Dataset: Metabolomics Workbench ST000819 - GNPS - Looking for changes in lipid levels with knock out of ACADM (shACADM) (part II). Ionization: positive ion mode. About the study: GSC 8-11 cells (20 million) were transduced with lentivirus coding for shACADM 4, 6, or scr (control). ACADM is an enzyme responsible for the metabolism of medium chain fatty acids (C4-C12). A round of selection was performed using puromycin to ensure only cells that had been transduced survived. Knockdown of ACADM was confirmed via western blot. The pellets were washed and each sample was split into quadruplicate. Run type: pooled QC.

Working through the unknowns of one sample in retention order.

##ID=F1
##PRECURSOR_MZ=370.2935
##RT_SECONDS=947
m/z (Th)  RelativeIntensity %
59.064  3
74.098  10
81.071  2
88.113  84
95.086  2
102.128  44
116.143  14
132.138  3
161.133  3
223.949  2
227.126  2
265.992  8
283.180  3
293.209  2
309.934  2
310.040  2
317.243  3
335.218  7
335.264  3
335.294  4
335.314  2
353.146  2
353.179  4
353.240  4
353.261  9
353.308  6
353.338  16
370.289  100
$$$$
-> Fragments with one fitting formula: 116.143 C7H18N+, 102.128 C6H16N+.

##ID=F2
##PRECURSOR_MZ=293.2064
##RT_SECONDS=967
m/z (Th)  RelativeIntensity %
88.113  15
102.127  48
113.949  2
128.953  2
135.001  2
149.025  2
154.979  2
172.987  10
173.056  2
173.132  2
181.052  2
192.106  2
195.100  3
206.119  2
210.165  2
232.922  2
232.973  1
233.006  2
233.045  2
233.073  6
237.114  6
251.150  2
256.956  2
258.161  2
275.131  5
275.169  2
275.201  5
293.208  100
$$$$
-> Ranked ion formulas (unconfirmed): C13H29N2O5+, score 0.11. Fragments with one fitting formula: 102.127 C6H16N+, 88.113 C5H14N+.

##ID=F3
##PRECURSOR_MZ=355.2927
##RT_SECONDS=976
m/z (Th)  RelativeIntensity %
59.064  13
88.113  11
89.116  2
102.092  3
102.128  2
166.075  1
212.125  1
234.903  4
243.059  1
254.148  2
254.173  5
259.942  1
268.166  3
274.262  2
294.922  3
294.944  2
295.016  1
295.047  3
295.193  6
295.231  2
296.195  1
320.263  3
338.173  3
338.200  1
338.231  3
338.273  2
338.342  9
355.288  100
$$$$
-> Fragments with one fitting formula: 102.128 C6H16N+, 102.092 C5H12NO+, 88.113 C5H14N+.

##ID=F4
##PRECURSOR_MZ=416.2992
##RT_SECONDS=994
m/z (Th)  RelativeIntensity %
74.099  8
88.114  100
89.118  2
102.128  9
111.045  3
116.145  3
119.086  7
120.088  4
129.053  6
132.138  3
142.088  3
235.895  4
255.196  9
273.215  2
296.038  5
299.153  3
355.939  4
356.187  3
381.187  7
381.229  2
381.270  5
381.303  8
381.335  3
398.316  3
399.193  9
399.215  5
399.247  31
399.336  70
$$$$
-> Fragments with one fitting formula: 119.086 C9H11+, 102.128 C6H16N+.

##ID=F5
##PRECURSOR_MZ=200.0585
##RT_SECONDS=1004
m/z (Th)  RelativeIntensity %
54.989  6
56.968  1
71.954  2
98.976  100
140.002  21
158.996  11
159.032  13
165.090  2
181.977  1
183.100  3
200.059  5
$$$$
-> Reads as calcium adduct ion (CaC7H14NO3+). Estimated probability 0.58.

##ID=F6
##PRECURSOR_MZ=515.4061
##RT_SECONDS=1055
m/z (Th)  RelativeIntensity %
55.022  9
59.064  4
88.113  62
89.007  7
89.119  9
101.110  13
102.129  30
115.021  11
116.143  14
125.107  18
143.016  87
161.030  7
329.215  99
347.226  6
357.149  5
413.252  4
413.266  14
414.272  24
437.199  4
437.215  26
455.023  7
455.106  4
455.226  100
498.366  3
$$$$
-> Fragments with one fitting formula: 125.107 C7H13N2+, 116.143 C7H18N+, 102.129 C6H16N+.

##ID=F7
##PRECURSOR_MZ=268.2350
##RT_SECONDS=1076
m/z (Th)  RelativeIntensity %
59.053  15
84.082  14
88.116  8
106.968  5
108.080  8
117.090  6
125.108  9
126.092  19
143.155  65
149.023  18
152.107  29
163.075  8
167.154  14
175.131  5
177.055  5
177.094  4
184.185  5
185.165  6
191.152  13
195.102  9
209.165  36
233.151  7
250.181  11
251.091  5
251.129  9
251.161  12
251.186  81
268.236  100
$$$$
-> Fragments with one fitting formula: 143.155 C8H19N2+.

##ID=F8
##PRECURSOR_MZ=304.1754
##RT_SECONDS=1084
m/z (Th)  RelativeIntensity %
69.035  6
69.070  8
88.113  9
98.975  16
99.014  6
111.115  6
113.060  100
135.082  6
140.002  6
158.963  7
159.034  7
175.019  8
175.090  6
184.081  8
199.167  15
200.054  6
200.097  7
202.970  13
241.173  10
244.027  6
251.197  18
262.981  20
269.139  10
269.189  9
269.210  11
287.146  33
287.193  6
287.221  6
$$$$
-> Mass differences fit H2O + NH3 to 269.139. Fragments with one fitting formula: 69.070 C5H9+.

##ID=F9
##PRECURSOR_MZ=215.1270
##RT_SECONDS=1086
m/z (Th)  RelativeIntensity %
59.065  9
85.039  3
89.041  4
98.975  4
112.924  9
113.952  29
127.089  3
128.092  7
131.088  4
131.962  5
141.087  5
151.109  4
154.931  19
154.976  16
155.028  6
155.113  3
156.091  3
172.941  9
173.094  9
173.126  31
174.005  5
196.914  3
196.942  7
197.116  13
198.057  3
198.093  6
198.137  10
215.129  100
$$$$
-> Unknown.

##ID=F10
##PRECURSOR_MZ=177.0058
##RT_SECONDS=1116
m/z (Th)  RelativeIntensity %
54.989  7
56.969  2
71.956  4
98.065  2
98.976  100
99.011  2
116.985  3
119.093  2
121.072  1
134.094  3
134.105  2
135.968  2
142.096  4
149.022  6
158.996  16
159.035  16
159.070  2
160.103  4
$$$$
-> Likely metal adduct ion. Estimated probability 0.59.
